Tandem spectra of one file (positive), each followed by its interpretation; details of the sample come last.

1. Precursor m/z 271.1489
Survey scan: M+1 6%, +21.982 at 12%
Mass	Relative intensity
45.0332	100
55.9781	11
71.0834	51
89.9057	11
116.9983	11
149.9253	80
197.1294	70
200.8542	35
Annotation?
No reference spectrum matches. No confident formula. Low-mass fragments fit 71.0834 C5H11+, 45.0332 C2H5O+. RT = 30.0 min Energy setting: 20.

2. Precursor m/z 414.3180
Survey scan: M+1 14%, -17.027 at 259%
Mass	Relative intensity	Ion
43.0548	89	C3H7+
45.0335	100	C2H5O+
54.9247	16
85.0998	38	C6H13+
89.0572	69
121.0635	78	C8H9O+
271.1497	67	C14H23O5+
289.1355	16
291.7498	16
302.3683	16
Best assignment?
Tentative composition C23H44NO5+. (p = 0.53). RT = 30.0 min Energy setting: 20.

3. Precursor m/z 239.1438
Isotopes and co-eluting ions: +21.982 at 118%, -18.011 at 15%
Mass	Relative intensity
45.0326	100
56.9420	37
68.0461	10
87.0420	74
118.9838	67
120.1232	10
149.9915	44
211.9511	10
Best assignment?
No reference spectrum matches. No confident formula. Low-mass fragments fit 45.0326 C2H5O+. RT = 30.0 min Energy setting: 20.

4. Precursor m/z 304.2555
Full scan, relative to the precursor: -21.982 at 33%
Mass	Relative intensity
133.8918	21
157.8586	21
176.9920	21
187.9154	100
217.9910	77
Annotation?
Tentative composition C18H35NNaO+. This ion alone may not settle the call. Much of the strong signal is not assigned to this ion. RT = 30.0 min Energy setting: 20.

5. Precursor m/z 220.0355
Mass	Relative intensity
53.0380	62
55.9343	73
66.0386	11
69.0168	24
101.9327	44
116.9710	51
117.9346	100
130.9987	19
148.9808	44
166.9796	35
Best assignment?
Reads as inorganic or metal-containing ion. (p = 0.65). RT = 30.0 min Energy setting: 20.

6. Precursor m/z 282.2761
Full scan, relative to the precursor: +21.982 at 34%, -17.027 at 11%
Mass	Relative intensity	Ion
43.0173	20	C2H3O+
45.0327	100	C2H5O+
57.0704	44	C4H9+
67.0526	27	C5H7+
89.0598	27
97.0991	25	C7H13+
102.8854	5
225.2370	5
240.9957	17
267.2914	5
Identity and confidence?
Tentative composition C18H36NO+. This scan alone may not settle the call. (p = 0.70). RT = 30.0 min Energy setting: 20.

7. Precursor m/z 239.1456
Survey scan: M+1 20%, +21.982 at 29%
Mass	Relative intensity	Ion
45.0330	100	C2H5O+
45.9715	6
82.9775	25
90.9294	6
121.0263	22
152.0016	6
What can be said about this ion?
Likely pentaethylene glycol, OCCOCCOCCOCCOCCO (C10H22O6, [M+H]+). This scan alone may not settle the call. (p = 0.72). RT = 30.0 min Energy setting: 20.
Structure candidates for C10H22O6 [M+H]+, most likely first: pentaethylene glycol, OCCOCCOCCOCCOCCO 0.72; not listed 0.28

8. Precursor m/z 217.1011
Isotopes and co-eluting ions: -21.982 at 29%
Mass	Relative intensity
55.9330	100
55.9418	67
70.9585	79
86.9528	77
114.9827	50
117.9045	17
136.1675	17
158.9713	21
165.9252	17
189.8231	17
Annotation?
Reads as inorganic or metal-containing ion. This scan alone may not settle the call. (p = 0.76). RT = 30.0 min Energy setting: 20.

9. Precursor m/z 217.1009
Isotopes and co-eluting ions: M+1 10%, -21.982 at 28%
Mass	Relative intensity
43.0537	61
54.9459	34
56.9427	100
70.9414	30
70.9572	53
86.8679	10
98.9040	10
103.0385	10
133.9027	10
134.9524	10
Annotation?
Reads as inorganic or metal-containing ion. This scan alone may not settle the call. (p = 0.78). RT = 30.0 min Energy setting: 20.

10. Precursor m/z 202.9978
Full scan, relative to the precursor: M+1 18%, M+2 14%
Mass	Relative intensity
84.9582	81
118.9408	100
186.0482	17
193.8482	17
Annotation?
Reads as inorganic or metal-containing ion. (p = 0.65). RT = 30.0 min Energy setting: 20.

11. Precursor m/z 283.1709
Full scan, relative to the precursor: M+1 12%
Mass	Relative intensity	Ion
41.0379	18	C3H5+
45.0327	100	C2H5O+
55.0532	44	C4H7+
71.0857	23	C5H11+
72.9375	11
87.0448	18	C4H7O2+
89.0553	16
91.0521	23	C7H7+
142.1220	29
162.9025	21
Annotation?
Tentative composition C12H27O7+. This scan alone may not settle the call. (p = 0.70). RT = 30.0 min Energy setting: 20.
Structure candidates for C12H26O7 [M+H]+, most likely first: Hexaethylene glycol, OCCOCCOCCOCCOCCOCCO 0.28; not listed 0.72

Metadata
Species: Homo sapiens
MS platform: Bruker TIMS tof MS
Material: urine
Extract: FASP filtrate
Run details: factor: Metabolite peak Area; sample source: Urine; chromatography: Reversed phase; Bruker Intensity Solo 1.8 C18-2 (2.1 × 100 mm 1.8 μm 90 Å)
Data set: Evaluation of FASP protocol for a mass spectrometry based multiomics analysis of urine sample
